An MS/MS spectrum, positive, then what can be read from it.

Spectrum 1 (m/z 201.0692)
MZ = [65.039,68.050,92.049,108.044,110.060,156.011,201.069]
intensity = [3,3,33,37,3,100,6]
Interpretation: Ion C8H13N2O2S+, likely [M+H]+ of C8H12N2O2S; structure open. Confidence 0.79.
Fragment ions: 92.049 C6H6N+ | 108.044 C6H6NO+ loss of C2H7NOS | 156.011 C6H6NO2S+ loss of C2H7N | 201.069 C8H13N2O2S+ (precursor)
Structure candidates for C8H12N2O2S [M+H]+, most likely first: 4-Amino-N,N-dimethylbenzenesulfonamide, CN(C)S(=O)(=O)c1ccc(N)cc1, p=0.16 | other, p=0.84
